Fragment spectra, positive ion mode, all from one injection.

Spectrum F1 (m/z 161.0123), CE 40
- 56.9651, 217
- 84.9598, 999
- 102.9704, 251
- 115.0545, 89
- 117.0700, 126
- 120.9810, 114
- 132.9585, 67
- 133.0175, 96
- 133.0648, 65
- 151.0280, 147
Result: Reads as calcium adduct ion (CaC4H9O4+). Eluted at 339 s.

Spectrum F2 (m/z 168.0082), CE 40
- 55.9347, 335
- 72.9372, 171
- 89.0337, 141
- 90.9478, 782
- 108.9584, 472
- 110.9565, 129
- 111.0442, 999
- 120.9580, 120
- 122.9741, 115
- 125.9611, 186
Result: Reads as inorganic or metal-containing ion. Eluted at 365 s.

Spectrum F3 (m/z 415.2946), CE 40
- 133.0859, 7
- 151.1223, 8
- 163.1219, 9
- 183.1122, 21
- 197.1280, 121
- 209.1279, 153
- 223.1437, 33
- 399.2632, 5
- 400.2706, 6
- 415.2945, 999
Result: Candidate ion formulas, none certain: C25H39N2O3+ 0.40. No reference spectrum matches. Eluted at 378 s.

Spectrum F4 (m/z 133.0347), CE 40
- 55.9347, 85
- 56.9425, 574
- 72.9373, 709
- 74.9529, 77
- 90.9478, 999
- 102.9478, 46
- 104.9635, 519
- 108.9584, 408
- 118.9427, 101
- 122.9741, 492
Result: Reads as inorganic or metal-containing ion. The spectrum may be mixed. Eluted at 410 s.

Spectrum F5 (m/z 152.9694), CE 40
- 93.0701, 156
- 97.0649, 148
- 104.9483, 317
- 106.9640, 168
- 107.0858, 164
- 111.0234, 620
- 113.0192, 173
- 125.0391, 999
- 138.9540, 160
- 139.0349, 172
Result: Mass differences fit CH2O2 to 106.9640. No confident formula. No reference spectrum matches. Eluted at 423 s.

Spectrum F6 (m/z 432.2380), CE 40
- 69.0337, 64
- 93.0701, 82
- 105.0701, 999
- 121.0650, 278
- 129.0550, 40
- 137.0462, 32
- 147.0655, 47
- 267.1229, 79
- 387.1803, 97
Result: Ion formula probably C24H34NO6+. Eluted at 441 s.
Peak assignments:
69.0337: C4H5O+
93.0701: C7H9+
105.0701: C8H9+
121.0650: C8H9O+
129.0550: C6H9O3+
147.0655: C6H11O4+
267.1229: C14H19O5+
387.1803: C22H27O6+

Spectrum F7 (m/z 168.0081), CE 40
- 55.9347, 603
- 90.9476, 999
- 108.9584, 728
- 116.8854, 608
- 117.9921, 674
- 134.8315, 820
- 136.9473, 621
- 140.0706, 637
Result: Reads as inorganic or metal-containing ion. Eluted at 450 s.

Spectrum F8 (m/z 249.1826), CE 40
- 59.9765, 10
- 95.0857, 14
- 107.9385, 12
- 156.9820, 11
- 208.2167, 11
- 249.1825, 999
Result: The ion is C14H26NaO2+. This ion alone may not settle the call. Eluted at 457 s.

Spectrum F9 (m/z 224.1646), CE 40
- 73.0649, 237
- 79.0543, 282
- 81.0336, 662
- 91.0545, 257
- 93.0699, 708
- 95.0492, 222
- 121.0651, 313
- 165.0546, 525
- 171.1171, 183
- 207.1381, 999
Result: Ion formula probably C13H22NO2+. The spectrum may be mixed. Eluted at 465 s.
Peak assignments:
73.0649: C4H9O+
79.0543: C6H7+
81.0336: C5H5O+
91.0545: C7H7+
93.0699: C7H9+
95.0492: C6H7O+
121.0651: C8H9O+
171.1171: C13H15+
207.1381: C13H19O2+

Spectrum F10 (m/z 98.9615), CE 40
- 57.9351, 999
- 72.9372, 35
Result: Reads as inorganic or metal-containing ion. Eluted at 481 s.

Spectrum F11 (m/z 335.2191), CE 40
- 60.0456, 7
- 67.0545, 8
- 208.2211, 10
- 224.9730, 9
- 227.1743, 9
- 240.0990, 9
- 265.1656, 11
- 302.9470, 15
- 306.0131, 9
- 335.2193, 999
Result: The ion is C18H32NaO4+. This ion alone may not settle the call. Eluted at 493 s.

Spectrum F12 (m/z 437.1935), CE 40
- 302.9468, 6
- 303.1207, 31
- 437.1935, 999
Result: Ion C24H30NaO6+, likely [M+Na]+ of C24H30O6; structure open. A better scan would help confirm this. Eluted at 502 s.
Chance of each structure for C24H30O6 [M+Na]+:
Dimethyldibenzylidene sorbitol, Cc1ccc(C2OC3COC(c4ccc(C)c(C)c4)OC3C(C(O)CO)O2)cc1C: 21%
CCc1ccc(C2OC3COC(c4ccc(CC)cc4)OC3C(C(O)CO)O2)cc1: 5%
Cc1ccc(C2OC3COC(c4ccc(C)cc4C)OC3C(C(O)CO)O2)c(C)c1: 4%
Cc1ccc(C2OCC(C3OC(c4ccc(C)c(C)c4)OC3C(O)CO)O2)cc1C: 4%
other: 66%
Peak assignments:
303.1207: C15H20NaO5+
437.1935: C24H30NaO6+ precursor

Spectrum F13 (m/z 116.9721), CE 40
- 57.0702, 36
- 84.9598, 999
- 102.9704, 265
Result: Reads as inorganic or metal-containing ion. The spectrum may be mixed. Eluted at 510 s.

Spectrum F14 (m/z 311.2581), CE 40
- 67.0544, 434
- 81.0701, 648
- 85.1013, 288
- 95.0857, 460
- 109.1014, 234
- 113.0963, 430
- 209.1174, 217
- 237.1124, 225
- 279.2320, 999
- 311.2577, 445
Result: Probably FA 18:2;O methyl ester, C19H34O3, as [M+H]+. Eluted at 513 s.
Peak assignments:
67.0544: C5H7+
81.0701: C6H9+
85.1013: C6H13+
95.0857: C7H11+
109.1014: C8H13+
113.0963: C7H13O+
279.2320: C18H31O2+
311.2577: C19H35O3+ precursor

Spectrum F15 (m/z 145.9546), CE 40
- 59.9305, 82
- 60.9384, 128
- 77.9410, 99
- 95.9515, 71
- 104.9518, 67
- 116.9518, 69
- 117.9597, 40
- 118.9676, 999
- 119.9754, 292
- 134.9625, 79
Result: Reads as inorganic or metal-containing ion. Eluted at 524 s.

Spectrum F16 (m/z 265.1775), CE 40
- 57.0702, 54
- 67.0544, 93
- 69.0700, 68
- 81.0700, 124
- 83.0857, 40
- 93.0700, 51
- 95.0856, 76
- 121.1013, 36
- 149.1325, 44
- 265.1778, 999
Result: Ion formula probably C14H26NaO3+. Eluted at 528 s.
Peak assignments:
57.0702: C4H9+
67.0544: C5H7+
69.0700: C5H9+
81.0700: C6H9+
83.0857: C6H11+
93.0700: C7H9+
95.0856: C7H11+
121.1013: C9H13+
149.1325: C11H17+
265.1778: C14H26NaO3+ precursor

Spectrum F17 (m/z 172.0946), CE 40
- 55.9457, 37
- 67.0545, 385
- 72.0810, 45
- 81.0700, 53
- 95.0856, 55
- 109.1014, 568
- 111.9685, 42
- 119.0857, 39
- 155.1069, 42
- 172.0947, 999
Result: The ion is C6H15NNaO3+. This ion alone may not settle the call. Eluted at 551 s.

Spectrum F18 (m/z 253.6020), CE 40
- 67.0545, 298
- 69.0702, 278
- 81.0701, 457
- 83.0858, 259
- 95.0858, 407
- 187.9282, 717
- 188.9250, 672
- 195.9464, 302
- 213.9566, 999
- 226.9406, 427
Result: No confident formula. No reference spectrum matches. The spectrum may be mixed. Eluted at 553 s.

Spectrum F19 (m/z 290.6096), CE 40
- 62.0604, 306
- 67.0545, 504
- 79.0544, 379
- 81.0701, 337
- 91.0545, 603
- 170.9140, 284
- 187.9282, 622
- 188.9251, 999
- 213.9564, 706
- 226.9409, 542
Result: Reads as multiply charged ion. This ion alone may not settle the call. Eluted at 558 s.

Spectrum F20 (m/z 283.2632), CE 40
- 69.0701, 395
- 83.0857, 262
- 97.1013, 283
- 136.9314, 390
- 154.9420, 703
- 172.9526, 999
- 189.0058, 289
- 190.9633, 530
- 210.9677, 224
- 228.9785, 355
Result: Ion formula probably C18H35O2+. This spectrum alone may not be enough to confirm it. Much of the strong signal is not assigned to this ion. The spectrum may be mixed. Eluted at 559 s.

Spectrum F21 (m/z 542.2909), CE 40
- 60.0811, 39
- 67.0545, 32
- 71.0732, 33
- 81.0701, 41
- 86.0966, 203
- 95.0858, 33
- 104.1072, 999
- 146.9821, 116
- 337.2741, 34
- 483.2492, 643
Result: No confident formula. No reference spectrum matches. The spectrum may be mixed. Eluted at 560 s.

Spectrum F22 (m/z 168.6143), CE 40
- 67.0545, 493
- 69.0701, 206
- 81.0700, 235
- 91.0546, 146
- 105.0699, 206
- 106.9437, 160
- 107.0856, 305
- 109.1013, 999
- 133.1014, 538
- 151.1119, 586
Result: No confident formula. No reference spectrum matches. The spectrum may be mixed. Eluted at 574 s.

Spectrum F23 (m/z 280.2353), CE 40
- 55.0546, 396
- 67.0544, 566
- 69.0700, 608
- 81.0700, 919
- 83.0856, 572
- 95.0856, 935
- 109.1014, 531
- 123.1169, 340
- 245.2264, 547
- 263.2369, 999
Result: The ion is C18H31O2+. Class: Fatty Acyls. What was isolated is the M+1 isotope of that ion. The spectrum may be mixed. Eluted at 578 s.

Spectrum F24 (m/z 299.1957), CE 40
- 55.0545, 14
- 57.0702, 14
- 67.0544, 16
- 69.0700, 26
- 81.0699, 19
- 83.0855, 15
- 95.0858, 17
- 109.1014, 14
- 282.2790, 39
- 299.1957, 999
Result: No confident formula. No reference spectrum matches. Eluted at 582 s.

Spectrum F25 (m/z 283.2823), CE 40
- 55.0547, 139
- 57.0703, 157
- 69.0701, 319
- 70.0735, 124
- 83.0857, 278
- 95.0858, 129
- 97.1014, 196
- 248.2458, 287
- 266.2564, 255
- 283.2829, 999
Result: Mass differences fit NH3 to 266.2564, H2O + NH3 to 248.2458. No confident formula. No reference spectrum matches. Eluted at 584 s.

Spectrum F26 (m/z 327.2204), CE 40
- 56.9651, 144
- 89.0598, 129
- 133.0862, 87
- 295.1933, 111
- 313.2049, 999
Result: No confident formula. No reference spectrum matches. Eluted at 599 s.

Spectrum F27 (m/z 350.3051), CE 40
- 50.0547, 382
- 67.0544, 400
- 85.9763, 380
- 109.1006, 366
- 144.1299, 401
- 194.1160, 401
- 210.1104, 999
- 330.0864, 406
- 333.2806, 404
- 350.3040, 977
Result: Ion formula probably C22H40NO2+. Eluted at 602 s.

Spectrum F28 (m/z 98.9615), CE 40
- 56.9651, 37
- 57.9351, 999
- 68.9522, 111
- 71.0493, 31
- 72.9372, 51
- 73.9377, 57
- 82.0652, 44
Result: Reads as inorganic or metal-containing ion. Eluted at 611 s.

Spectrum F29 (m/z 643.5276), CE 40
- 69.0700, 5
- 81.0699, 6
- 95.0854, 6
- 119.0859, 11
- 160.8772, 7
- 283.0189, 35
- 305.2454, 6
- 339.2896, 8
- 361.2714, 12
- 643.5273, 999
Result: The ion is C39H72NaO5+. Class: Glycerolipids. Eluted at 611 s.
Peak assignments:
69.0700: C5H9+
81.0699: C6H9+
95.0854: C7H11+
119.0859: C9H11+
305.2454: C18H34NaO2+
339.2896: C21H39O3+
361.2714: C21H38NaO3+
643.5273: C39H72NaO5+ precursor

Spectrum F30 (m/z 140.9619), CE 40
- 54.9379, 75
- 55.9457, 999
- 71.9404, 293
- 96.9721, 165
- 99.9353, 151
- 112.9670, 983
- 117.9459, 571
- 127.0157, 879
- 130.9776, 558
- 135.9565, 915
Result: Reads as inorganic or metal-containing ion. Eluted at 613 s.

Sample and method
Sample origin: Mus musculus
Mass spectrometer: Thermo Q Exactive HF hybrid Orbitrap
This injection: genotype: wild type; method: positive mode, BEH C18; treatment: room temperature control 23 C; time: 2 days; material: brown adipose tissue
Data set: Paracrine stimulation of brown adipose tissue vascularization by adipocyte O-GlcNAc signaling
